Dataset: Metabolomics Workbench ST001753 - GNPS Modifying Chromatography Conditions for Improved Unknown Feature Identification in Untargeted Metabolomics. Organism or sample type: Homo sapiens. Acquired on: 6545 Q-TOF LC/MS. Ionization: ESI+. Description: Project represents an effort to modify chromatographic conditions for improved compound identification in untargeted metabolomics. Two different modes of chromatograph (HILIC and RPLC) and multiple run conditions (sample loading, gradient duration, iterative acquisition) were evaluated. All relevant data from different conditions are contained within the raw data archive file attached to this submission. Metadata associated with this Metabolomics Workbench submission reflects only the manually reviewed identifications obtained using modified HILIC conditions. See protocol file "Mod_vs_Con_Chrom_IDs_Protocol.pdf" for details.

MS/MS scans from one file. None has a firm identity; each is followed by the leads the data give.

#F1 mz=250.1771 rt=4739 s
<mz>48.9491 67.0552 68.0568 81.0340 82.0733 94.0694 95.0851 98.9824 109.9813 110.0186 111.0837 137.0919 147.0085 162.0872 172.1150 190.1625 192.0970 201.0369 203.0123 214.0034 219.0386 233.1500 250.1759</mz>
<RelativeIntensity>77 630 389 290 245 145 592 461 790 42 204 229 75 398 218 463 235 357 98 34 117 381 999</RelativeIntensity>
The ion is C13H25NNaO2+. This ion alone may not settle the call. Some main peaks are unassigned, so the spectrum may be mixed.

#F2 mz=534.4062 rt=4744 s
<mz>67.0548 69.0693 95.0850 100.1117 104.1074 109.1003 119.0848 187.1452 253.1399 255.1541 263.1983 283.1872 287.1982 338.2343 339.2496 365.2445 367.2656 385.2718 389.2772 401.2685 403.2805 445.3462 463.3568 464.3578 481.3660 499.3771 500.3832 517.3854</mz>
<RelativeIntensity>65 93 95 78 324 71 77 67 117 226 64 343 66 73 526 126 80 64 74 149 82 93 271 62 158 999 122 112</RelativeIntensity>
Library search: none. No formula scored well. Fragments with one fitting formula: 104.1074 C5H14NO+, 100.1117 C6H14N+, 95.0850 C7H11+, 69.0693 C5H9+, 67.0548 C5H7+. Often a marker: 104.1074 (choline); isomers are possible.

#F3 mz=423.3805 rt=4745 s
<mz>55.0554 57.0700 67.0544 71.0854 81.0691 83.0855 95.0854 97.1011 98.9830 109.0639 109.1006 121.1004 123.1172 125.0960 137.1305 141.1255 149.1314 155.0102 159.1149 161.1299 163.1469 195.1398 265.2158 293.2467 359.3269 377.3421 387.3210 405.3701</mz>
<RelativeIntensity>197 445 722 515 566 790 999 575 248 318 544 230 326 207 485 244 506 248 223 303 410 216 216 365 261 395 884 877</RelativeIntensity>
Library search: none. No formula scored well. Mass differences fit H2O to 405.3701. Fragments with one fitting formula: 123.1172 C9H15+, 109.1006 C8H13+, 97.1011 C7H13+, 95.0854 C7H11+, 83.0855 C6H11+, 71.0854 C5H11+, 67.0544 C5H7+, 57.0700 C4H9+.

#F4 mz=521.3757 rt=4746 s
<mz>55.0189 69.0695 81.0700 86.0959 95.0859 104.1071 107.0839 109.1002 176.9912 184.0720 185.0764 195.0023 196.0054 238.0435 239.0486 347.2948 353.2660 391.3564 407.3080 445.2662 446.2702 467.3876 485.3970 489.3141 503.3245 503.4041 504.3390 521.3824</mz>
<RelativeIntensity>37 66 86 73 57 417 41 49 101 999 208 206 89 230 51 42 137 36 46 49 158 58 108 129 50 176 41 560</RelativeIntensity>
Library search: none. No formula scored well. Mass differences fit HCl to 485.3970. Fragments with one fitting formula: 104.1071 C5H14NO+, 95.0859 C7H11+, 86.0959 C5H12N+, 81.0700 C6H9+, 69.0695 C5H9+. Often a marker: 104.1071 (choline); isomers are possible.

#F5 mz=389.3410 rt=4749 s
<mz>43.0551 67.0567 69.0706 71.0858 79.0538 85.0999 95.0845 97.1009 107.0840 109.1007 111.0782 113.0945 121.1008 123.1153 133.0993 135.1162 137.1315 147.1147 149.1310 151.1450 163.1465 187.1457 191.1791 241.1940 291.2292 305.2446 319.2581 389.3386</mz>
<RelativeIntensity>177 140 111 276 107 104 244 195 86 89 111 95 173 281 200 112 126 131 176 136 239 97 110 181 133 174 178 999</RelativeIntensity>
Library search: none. Formula candidates: C26H45O2+ (67% of fragment height). If C26H45O2+: assigned ions: 163.1465 C12H19+, 123.1153 C9H15+, 97.1009 C7H13+, 95.0845 C7H11+, 71.0858 C5H11+, 43.0551 C3H7+.

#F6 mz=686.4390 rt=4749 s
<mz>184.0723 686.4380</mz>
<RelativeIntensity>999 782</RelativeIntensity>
Ion formula probably C36H65NO9P+. Class: Glycerophospholipids. Estimated probability 0.63.

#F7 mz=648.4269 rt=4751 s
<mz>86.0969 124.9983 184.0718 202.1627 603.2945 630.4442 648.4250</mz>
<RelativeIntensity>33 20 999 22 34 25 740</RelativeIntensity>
Ion formula probably C33H63NO9P+.

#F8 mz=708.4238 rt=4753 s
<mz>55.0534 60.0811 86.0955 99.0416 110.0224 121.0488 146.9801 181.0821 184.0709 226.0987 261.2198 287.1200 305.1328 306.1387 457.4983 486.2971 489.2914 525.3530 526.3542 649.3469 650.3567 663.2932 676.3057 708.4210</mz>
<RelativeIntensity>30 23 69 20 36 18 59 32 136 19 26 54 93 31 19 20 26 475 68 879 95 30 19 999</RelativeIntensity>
Fragments: 649.3469 C33H55NaO9P+, 86.0955 C5H12N+. Ion formula probably C36H64NNaO9P+. Estimated probability 0.65.
Structure candidates for C36H64NO9P [M+Na]+, most likely first: 13% CCCCCCCCCCCCCCCC(=O)OCC(COP(=O)([O-])OCC[N+](C)(C)C)OC(=O)CCCCCOc1ccccc1 (in silico) | 87% not listed
